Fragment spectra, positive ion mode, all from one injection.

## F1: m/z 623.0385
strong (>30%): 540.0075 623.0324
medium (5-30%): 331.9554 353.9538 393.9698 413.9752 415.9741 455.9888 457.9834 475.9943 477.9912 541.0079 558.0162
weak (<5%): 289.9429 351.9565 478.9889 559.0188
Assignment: Likely inorganic or metal-containing ion. A better scan would help confirm this. Retention 132 s.

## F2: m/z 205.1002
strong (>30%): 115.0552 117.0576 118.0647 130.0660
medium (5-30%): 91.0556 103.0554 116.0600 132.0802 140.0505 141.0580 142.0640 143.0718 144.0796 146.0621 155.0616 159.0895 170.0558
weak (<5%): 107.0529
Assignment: Ion C11H13N2O2+, likely [M+H]+ of C11H12N2O2; structure open. Likely class: Indoles and derivatives. Retention 149 s.
Fragment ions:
  155.0616: C10H7N2+ (loss of CH6O2)
  144.0796: C10H10N+ (loss of CH3NO2)
  142.0640: C10H8N+ (loss of CH5NO2)
  140.0505: C10H6N+ (loss of CH7NO2)
  132.0802: C9H10N+ (loss of C2H3NO2)
  130.0660: C9H8N+ (loss of C2H5NO2)
  118.0647: C8H8N+ (loss of C3H5NO2)
  115.0552: C9H7+ (loss of C2H6N2O2)
  103.0554: C8H7+
  91.0556: C7H7+
Chance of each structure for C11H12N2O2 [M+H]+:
  Tryptophan, NC(Cc1c[nH]c2ccccc12)C(=O)O 0.16
  not listed 0.84

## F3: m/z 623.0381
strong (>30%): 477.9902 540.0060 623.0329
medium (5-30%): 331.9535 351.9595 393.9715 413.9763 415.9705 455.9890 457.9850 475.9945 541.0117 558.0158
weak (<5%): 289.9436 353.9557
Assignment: Likely inorganic or metal-containing ion. A better scan would help confirm this. Retention 3 s.

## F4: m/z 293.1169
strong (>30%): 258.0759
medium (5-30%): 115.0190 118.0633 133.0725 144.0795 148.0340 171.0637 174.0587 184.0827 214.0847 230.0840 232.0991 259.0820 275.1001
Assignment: Best ion formula, uncertain: C14H17N2O5+. A better scan would help confirm this. Retention 200 s.
Fragment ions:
  275.1001: C14H15N2O4+ (loss of H2O)
  258.0759: C14H12NO4+ (loss of H2O + NH3)
  232.0991: C13H14NO3+ (loss of CH3NO2)
  214.0847: C13H12NO2+ (loss of CH5NO3)
  171.0637: C8H11O4+
  144.0795: C10H10N+
  118.0633: C8H8N+

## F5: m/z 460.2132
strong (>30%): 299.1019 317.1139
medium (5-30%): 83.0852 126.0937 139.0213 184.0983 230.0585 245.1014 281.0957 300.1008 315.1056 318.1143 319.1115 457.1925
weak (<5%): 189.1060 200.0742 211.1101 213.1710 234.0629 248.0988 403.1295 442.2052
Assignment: Best ion formula, uncertain: C23H30N3O7+. Retention 228 s.
Fragment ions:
  299.1019: C16H15N2O4+
  281.0957: C21H13O+
  245.1014: C11H17O6+
  200.0742: C5H14NO7+
  184.0983: C9H14NO3+
  83.0852: C6H11+

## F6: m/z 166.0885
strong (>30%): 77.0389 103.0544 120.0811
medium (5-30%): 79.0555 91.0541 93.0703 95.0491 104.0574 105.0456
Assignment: [M+H]+ of C9H11NO2; best candidate, uncertain: Phenylalanine, NC(Cc1ccccc1)C(=O)O. Retention 60 s.
Fragment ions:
  120.0811: C8H10N+ (loss of CH2O2)
  103.0544: C8H7+ (loss of CH5NO2)
  95.0491: C6H7O+ (loss of C3H5NO)
  93.0703: C7H9+ (loss of C2H3NO2)
  91.0541: C7H7+ (loss of C2H5NO2)
  79.0555: C6H7+ (loss of C3H5NO2)
  77.0389: C6H5+ (loss of C3H7NO2)
Chance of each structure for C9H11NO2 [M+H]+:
  Phenylalanine, NC(Cc1ccccc1)C(=O)O 0.66
  not listed 0.34

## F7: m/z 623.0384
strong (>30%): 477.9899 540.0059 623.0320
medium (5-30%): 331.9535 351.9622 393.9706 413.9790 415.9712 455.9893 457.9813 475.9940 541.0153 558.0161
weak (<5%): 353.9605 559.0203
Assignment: Likely inorganic or metal-containing ion. A better scan would help confirm this. Retention 195 s.

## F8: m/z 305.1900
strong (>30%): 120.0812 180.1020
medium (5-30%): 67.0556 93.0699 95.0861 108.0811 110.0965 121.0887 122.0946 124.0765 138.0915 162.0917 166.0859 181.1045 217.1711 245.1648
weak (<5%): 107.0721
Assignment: Best ion formula, uncertain: C17H25N2O3+. Retention 240 s.
Fragment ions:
  245.1648: C15H21N2O+ (loss of C2H4O2)
  217.1711: C14H21N2+ (loss of C3H4O3)
  180.1020: C10H14NO2+
  166.0859: C9H12NO2+
  162.0917: C10H12NO+
  138.0915: C8H12NO+
  124.0765: C7H10NO+
  120.0812: C8H10N+
  110.0965: C7H12N+
  108.0811: C7H10N+
  95.0861: C7H11+
  93.0699: C7H9+
  67.0556: C5H7+

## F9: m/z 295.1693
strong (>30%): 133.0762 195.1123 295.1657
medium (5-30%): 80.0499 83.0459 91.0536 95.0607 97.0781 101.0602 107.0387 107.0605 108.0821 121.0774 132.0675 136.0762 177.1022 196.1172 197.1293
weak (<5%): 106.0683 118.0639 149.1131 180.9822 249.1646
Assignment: Best ion formula, uncertain: C15H23N2O4+. Retention 179 s.
Fragment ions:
  295.1657: precursor
  197.1293: C10H17N2O2+ (loss of C5H6O2)
  195.1123: C10H15N2O2+
  177.1022: C10H13N2O+
  136.0762: C8H10NO+
  133.0762: C8H9N2+
  121.0774: C7H9N2+
  118.0639: C8H8N+
  108.0821: C7H10N+
  107.0605: C6H7N2+
  101.0602: C5H9O2+
  95.0607: C5H7N2+
  91.0536: C7H7+
  80.0499: C5H6N+

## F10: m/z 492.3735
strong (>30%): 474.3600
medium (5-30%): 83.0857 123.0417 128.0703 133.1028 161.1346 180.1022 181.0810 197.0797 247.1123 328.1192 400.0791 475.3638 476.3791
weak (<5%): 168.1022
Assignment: [M+H]+ of C26H53NO5S; a weak lead is CCCCCCCCC(C(O)CCCCCCCC(=O)N(CCCC)CCCC)S(=O)(=O)O or something close to it. Retention 253 s.
Fragment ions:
  474.3600: C26H52NO4S+ (loss of H2O)
  197.0797: C10H13O4+
  180.1022: C10H14NO2+
  168.1022: C9H14NO2+
  161.1346: C9H21S+
  128.0703: C6H10NO2+
  83.0857: C6H11+
Chance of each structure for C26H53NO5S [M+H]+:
  CCCCCCCCC(C(O)CCCCCCCC(=O)N(CCCC)CCCC)S(=O)(=O)O 0.57
  not listed 0.43

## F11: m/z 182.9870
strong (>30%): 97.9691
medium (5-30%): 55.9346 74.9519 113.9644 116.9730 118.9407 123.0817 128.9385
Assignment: Likely inorganic or metal-containing ion. A better scan would help confirm this. Retention 79 s.

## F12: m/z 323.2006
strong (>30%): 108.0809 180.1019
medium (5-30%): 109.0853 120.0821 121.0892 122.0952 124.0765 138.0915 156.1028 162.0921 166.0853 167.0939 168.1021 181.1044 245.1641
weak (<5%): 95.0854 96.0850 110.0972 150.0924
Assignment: Best ion formula, uncertain: C17H27N2O4+. Retention 244 s.
Fragment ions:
  245.1641: C15H21N2O+ (loss of C2H6O3)
  180.1019: C10H14NO2+
  168.1021: C9H14NO2+
  166.0853: C9H12NO2+
  162.0921: C10H12NO+
  156.1028: C8H14NO2+
  150.0924: C9H12NO+
  138.0915: C8H12NO+
  124.0765: C7H10NO+
  122.0952: C8H12N+
  120.0821: C8H10N+
  110.0972: C7H12N+
  108.0809: C7H10N+
  95.0854: C7H11+

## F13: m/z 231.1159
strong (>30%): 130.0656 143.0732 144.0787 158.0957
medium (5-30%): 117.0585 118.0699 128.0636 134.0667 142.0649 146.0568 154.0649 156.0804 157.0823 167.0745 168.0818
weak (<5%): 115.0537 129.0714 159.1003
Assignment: Likely Tetrahydroharman-3-carboxylic acid, CC1NC(C(=O)O)Cc2c1[nH]c1ccccc21 (C13H14N2O2, [M+H]+). Likely class: Harmala alkaloids. Retention 191 s.
Fragment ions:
  168.0818: C12H10N+ (loss of CH5NO2)
  158.0957: C11H12N+ (loss of C2H3NO2)
  156.0804: C11H10N+ (loss of C2H5NO2)
  154.0649: C11H8N+ (loss of C2H7NO2)
  142.0649: C10H8N+ (loss of C3H7NO2)
  130.0656: C9H8N+ indolylmethyl (quinolinium)
  129.0714: C10H9+
  115.0537: C9H7+
Chance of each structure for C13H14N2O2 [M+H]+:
  Tetrahydroharman-3-carboxylic acid, CC1NC(C(=O)O)Cc2c1[nH]c1ccccc21 0.83
  not listed 0.17

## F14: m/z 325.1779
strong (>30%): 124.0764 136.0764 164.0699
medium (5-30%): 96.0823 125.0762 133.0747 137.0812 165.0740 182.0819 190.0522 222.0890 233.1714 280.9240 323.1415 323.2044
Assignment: Best ion formula, uncertain: C16H25N2O5+. This spectrum alone may not be enough to confirm it. Retention 211 s.
Fragment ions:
  182.0819: C9H12NO3+
  164.0699: C9H10NO2+
  136.0764: C8H10NO+
  133.0747: C8H9N2+
  124.0764: C7H10NO+
  96.0823: C6H10N+

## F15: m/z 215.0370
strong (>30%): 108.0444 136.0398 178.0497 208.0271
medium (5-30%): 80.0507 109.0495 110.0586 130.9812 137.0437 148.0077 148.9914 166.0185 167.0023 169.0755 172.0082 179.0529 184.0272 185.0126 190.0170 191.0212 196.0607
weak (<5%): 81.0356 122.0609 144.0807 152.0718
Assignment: Reads as calcium adduct ion (CaC8H14NOCl+). Retention 179 s.

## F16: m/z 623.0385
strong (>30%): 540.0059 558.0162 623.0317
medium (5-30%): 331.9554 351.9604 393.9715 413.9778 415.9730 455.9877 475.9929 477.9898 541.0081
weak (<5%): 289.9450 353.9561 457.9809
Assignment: Likely inorganic or metal-containing ion. A better scan would help confirm this. Retention 36 s.

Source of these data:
Sample origin: Homo sapiens
Acquired on: maXis
Preparation in this study: Stool extracted overnight at 4 C in 70% methanol with sulfamethoxazole standard, diluted 1:4; Kinetex C18 UPLC, Bruker maxis qTOF, positive mode, data-dependent MS2.
Material: feces
Clinical group: ulcerative colitis
Study: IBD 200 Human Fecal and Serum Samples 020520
